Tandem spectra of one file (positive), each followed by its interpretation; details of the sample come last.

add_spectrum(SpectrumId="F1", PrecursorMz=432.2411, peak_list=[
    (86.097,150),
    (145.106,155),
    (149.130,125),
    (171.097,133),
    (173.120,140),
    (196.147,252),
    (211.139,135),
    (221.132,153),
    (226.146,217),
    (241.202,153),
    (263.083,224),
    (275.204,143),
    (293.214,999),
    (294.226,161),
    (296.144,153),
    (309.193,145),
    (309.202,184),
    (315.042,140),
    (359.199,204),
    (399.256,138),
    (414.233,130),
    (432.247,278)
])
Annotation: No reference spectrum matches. No confident formula. Precursor loses H2O to 414.233. Fragments with one fitting formula: 86.097 C5H12N+. RT 3.7 min.

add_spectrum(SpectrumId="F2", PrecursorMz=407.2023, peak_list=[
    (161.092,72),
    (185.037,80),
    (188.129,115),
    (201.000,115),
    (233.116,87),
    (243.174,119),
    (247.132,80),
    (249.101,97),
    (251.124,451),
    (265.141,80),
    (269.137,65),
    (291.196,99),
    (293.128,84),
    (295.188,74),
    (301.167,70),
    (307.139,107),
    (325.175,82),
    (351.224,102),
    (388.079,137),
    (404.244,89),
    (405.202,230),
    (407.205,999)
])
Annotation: Tentative composition C22H31O7+. A better scan would help confirm this. Some main peaks are unassigned, so the spectrum may be mixed. RT 3.7 min.

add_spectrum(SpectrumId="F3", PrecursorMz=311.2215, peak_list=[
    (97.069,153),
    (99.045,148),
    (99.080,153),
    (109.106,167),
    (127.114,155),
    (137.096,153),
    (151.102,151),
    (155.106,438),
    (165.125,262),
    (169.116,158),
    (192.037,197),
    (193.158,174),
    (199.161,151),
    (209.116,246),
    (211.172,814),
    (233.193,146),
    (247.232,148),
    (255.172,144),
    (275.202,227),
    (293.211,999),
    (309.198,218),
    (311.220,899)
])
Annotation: C18H31O4+; most likely C18H30O4 as [M+H]+. No structure assigned. RT 3.8 min.

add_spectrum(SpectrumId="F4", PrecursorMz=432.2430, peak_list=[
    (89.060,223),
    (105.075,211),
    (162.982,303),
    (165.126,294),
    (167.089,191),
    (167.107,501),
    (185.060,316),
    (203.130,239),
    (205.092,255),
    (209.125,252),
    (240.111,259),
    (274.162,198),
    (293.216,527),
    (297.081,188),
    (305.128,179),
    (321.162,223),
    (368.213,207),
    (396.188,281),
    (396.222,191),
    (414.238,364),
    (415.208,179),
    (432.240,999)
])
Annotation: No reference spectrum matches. No confident formula. Precursor loses 2 H2O to 396.222. Fragments with one fitting formula: 89.060 C4H9O2+. RT 3.8 min.

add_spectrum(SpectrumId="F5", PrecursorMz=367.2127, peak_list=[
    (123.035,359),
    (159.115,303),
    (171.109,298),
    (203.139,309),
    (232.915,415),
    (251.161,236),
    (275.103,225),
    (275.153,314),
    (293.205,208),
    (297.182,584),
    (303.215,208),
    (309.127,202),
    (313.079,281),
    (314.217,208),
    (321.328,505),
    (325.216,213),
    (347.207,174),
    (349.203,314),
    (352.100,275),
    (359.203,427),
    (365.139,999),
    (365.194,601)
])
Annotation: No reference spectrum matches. No confident formula. Precursor loses H2O to 349.203, HF to 347.207. RT 3.8 min.

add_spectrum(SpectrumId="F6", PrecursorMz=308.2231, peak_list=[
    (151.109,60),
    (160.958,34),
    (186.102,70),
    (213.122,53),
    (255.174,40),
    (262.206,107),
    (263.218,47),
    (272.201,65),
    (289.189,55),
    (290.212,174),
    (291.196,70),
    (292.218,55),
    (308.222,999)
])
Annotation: Tentative composition C18H30NO3+. A better scan would help confirm this. RT 3.8 min.

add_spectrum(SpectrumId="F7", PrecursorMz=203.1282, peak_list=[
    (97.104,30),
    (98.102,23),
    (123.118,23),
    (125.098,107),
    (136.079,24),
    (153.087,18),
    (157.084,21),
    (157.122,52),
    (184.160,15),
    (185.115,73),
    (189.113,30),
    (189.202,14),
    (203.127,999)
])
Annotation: The ion is C10H19O4+. A better scan would help confirm this. RT 3.9 min.

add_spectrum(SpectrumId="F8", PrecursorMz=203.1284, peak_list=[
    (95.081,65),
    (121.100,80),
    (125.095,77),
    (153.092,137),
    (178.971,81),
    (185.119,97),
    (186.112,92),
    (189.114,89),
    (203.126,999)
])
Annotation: The ion is C10H19O4+. A better scan would help confirm this. RT 3.9 min.

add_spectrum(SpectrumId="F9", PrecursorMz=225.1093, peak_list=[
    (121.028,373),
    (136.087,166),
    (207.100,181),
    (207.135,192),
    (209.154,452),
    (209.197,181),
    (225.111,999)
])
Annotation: Tentative composition C10H18NaO4+. A better scan would help confirm this. RT 3.9 min.

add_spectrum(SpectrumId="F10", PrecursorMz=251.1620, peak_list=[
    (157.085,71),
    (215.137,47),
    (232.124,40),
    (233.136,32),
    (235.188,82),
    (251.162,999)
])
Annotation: Tentative composition C15H23O3+. A better scan would help confirm this. RT 3.9 min.

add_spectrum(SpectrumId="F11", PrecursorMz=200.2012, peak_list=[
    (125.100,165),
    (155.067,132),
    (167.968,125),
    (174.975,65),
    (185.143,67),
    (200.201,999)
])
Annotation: Tentative composition C12H26NO+. RT 4.0 min.

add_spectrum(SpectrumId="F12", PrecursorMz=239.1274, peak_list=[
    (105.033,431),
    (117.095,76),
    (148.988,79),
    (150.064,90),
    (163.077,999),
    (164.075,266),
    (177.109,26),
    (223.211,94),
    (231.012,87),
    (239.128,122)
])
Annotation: The ion is C13H19O4+. A better scan would help confirm this. Some main peaks are unassigned, so the spectrum may be mixed. RT 4.0 min.

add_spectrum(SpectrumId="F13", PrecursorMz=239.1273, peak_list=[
    (95.085,248,"C7H11+ (loss of C6H8O4)"),
    (117.092,112),
    (123.080,194,"C8H11O+ (loss of C5H8O3)"),
    (153.099,209),
    (163.076,999,"C10H11O2+ (loss of C3H8O2)"),
    (193.108,36),
    (219.161,79),
    (221.269,73),
    (223.099,112)
])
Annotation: Tentative composition C13H19O4+. (p = 0.51). RT 4.1 min.

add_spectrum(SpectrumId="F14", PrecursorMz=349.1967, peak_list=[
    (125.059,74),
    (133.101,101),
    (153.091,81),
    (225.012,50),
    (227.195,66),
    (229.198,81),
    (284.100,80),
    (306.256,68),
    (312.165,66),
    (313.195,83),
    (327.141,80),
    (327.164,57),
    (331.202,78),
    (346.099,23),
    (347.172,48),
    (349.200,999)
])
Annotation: Tentative composition C18H30NaO5+. A better scan would help confirm this. RT 4.1 min.

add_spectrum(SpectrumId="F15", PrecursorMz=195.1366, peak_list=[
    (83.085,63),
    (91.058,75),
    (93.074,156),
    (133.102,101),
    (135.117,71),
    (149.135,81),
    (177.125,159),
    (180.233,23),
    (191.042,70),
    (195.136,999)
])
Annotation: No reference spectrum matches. No confident formula. Precursor loses H2O to 177.125. Fragments with one fitting formula: 135.117 C10H15+, 83.085 C6H11+. RT 4.1 min.

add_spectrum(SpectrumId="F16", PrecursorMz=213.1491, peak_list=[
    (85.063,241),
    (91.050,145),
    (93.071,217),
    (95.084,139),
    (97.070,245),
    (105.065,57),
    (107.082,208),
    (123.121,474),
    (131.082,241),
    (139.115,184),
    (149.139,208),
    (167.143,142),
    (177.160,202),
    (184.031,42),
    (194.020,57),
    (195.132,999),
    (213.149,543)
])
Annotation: The ion is C12H21O3+. A better scan would help confirm this. Some main peaks are unassigned, so the spectrum may be mixed. RT 4.2 min.

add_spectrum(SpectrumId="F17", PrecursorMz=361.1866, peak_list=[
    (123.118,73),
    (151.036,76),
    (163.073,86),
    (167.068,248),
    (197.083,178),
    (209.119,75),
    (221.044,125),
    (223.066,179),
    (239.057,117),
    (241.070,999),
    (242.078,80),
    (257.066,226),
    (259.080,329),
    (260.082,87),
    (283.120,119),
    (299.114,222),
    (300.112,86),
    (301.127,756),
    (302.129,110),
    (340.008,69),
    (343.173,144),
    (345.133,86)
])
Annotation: Tentative composition C18H25N4O4+. RT 4.2 min.

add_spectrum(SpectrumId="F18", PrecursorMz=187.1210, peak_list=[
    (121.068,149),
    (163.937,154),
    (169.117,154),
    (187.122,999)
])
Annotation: Tentative composition C10H16N2Na+. This ion alone may not settle the call. RT 4.3 min.

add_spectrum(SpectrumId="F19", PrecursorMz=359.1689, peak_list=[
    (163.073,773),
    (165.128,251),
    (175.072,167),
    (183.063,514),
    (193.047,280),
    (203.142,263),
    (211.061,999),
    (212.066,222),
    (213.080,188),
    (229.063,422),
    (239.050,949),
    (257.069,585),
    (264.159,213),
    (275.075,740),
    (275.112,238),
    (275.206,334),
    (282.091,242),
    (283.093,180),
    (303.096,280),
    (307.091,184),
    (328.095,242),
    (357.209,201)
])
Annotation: Tentative composition C17H27O8+. Some main peaks are unassigned, so the spectrum may be mixed. RT 4.3 min.

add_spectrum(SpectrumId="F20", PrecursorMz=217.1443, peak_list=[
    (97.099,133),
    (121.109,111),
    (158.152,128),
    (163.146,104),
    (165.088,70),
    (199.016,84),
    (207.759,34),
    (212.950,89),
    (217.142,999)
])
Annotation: The ion is C11H21O4+. A better scan would help confirm this. RT 4.3 min.

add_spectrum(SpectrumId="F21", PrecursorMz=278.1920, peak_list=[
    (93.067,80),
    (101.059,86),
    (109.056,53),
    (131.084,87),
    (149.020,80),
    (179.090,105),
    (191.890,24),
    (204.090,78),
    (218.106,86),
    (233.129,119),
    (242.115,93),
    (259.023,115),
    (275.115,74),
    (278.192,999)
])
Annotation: The ion is C20H24N+. A better scan would help confirm this. RT 4.4 min.

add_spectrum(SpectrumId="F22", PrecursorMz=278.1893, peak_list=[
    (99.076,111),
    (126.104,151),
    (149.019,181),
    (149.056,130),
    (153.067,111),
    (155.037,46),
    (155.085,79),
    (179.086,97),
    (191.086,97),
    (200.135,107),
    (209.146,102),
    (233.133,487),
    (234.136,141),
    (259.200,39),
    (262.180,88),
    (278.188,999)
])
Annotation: The ion is C20H24N+. RT 4.4 min.

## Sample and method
Source: Homo sapiens
Acquired on: maXis
Preparation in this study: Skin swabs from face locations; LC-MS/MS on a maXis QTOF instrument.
Treatment: Colgate facial cleanser
Time: day 14, 24 hours after use
Material: facial skin swab
Project: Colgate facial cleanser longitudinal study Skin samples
